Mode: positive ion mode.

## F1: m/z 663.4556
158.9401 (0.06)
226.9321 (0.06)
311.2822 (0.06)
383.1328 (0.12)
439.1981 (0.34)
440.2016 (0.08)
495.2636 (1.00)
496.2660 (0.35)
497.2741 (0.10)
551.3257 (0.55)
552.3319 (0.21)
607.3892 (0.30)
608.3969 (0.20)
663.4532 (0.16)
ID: Composition C42H64O4P+; not identified further. This scan alone may not settle the call. RT 8.3 min.

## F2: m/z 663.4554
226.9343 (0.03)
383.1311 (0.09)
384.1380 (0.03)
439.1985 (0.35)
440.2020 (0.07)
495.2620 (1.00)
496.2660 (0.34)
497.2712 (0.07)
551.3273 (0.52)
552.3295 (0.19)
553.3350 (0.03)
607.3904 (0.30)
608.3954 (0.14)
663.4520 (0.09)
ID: Composition C42H64O4P+; not identified further. This scan alone may not settle the call. RT 8.4 min.

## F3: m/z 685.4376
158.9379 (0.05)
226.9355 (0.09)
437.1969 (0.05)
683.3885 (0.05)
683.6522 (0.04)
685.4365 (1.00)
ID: Ion formula probably C42H63NaO4P+. This ion alone may not settle the call. RT 8.9 min.

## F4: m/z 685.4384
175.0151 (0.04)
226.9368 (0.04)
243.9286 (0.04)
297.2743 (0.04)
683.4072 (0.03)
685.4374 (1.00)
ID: Ion formula probably C42H63NaO4P+. This ion alone may not settle the call. RT 8.9 min.

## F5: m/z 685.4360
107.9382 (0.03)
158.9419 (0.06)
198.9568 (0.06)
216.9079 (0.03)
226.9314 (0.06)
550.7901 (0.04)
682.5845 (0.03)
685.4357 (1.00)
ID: Ion formula probably C42H63NaO4P+. This ion alone may not settle the call. RT 9.0 min.

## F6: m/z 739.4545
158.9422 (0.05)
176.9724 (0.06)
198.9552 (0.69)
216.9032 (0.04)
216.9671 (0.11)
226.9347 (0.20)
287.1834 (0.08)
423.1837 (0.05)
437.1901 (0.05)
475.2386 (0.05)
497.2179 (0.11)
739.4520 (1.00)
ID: Ranked ion formulas (unconfirmed): C37H68N2NaO9S+, score 0.56. If right, neutral C37H68N2O9S, [M+Na]+. Assuming C37H68N2NaO9S+: fragments: 497.2179 C23H38NaO8S+, 437.1901 C19H30N2NaO8+, 198.9552 C3H3O8S+. RT 9.0 min.

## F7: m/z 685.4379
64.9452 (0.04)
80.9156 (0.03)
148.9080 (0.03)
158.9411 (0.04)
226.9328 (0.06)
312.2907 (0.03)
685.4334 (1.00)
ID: Ion formula probably C42H63NaO4P+. This ion alone may not settle the call. RT 9.0 min.

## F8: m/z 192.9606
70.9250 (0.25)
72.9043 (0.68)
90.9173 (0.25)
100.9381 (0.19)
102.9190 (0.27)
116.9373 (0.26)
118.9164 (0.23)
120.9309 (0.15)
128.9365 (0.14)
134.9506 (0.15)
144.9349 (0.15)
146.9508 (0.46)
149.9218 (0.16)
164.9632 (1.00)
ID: Reads as inorganic or metal-containing ion. RT 9.4 min.

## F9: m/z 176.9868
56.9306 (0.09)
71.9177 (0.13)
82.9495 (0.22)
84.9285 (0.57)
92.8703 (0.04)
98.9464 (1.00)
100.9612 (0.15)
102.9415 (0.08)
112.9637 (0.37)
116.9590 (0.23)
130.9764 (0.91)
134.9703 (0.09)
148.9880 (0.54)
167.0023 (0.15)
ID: Reads as inorganic or metal-containing ion. RT 9.5 min.

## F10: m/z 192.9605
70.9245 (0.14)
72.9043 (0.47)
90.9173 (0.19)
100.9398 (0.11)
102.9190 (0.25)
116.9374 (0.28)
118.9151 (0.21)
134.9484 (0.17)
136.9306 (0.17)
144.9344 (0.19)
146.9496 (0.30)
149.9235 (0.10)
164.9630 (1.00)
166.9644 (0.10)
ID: Reads as inorganic or metal-containing ion. RT 9.5 min.

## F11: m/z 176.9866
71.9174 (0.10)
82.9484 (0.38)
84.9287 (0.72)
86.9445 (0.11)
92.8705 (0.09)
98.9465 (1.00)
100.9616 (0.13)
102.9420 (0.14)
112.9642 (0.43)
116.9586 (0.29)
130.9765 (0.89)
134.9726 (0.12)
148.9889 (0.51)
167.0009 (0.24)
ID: Reads as inorganic or metal-containing ion. RT 9.5 min.

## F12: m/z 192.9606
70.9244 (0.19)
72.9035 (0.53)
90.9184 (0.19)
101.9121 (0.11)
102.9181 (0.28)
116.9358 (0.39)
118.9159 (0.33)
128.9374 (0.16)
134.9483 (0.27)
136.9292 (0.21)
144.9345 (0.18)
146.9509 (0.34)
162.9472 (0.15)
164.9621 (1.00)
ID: Reads as inorganic or metal-containing ion. RT 9.5 min.

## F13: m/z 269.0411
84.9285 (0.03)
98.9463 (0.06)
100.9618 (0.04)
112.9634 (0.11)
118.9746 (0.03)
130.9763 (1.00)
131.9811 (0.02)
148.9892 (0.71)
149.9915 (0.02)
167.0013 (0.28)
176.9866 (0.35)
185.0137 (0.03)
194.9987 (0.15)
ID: Reads as inorganic or metal-containing ion. RT 9.5 min.

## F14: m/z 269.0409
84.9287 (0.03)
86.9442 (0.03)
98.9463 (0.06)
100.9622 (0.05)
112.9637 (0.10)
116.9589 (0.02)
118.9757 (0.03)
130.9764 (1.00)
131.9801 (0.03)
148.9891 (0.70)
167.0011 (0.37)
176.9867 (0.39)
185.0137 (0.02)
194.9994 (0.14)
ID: Reads as inorganic or metal-containing ion. RT 9.6 min.

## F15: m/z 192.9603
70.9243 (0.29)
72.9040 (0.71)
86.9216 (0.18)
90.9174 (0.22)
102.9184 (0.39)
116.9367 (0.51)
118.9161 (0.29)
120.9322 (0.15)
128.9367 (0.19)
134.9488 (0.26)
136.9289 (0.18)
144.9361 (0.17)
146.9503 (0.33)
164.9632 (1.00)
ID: Reads as inorganic or metal-containing ion. RT 9.6 min.

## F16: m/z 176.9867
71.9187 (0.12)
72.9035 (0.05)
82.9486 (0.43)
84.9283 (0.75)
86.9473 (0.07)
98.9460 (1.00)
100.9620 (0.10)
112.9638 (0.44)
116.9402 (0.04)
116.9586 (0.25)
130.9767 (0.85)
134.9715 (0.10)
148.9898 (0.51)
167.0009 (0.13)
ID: Reads as inorganic or metal-containing ion. RT 9.6 min.

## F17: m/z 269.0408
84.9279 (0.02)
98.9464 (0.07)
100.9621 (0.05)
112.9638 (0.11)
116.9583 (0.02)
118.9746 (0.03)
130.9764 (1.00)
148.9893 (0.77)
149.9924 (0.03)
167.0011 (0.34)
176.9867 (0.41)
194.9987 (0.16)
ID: Reads as inorganic or metal-containing ion. RT 9.6 min.

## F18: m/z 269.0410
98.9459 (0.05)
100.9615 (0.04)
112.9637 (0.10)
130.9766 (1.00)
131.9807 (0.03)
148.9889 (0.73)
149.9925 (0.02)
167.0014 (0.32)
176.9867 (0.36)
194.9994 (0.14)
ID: Reads as inorganic or metal-containing ion. RT 9.6 min.

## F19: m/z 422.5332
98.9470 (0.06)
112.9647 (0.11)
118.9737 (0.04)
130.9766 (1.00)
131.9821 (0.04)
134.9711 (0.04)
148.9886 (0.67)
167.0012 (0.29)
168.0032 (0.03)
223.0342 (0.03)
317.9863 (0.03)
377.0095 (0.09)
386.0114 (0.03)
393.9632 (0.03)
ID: Reads as inorganic or metal-containing ion. RT 9.6 min.

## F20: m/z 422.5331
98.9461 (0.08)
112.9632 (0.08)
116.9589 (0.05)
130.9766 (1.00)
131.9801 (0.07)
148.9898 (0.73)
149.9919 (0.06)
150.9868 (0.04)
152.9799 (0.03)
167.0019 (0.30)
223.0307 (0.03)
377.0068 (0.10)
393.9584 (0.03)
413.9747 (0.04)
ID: Reads as inorganic or metal-containing ion. RT 9.6 min.

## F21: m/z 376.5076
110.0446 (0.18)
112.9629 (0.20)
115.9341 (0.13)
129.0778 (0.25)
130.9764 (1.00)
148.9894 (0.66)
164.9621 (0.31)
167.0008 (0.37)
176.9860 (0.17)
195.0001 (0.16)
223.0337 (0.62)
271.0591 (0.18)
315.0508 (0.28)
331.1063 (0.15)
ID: Reads as inorganic or metal-containing ion. This scan alone may not settle the call. RT 9.7 min.

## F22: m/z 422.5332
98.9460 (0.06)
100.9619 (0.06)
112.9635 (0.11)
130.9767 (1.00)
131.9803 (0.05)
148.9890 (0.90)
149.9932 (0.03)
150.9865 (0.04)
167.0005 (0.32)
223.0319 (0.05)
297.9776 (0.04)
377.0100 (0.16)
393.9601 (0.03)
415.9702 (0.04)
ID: Reads as inorganic or metal-containing ion. RT 9.7 min.

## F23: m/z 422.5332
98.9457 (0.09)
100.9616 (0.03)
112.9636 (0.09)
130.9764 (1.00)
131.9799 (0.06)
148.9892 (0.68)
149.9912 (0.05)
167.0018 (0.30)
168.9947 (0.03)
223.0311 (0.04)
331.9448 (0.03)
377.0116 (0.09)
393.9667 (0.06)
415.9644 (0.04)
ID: Reads as inorganic or metal-containing ion. RT 9.7 min.

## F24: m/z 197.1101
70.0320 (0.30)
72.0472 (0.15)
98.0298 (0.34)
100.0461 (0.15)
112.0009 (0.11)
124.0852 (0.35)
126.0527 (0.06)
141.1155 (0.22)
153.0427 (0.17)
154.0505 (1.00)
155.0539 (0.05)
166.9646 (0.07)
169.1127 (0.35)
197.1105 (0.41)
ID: Reads as inorganic or metal-containing ion. This scan alone may not settle the call. RT 9.8 min.

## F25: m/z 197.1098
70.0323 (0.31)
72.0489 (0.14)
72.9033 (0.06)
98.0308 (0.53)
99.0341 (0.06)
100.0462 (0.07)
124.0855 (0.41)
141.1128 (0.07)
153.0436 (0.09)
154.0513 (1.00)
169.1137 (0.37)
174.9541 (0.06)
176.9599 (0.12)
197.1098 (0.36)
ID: Reads as inorganic or metal-containing ion. This scan alone may not settle the call. RT 9.9 min.

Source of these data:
Species named by the depositors: Skin microbe isolates
Acquired on: impact HD
Material: culture extract of skin isolate
Medium: TSB
Setting: human skin isolate
Extract: SPE HLB, 100% MeOH elution
Data set: Human Skin Microbiome Isolates
Repository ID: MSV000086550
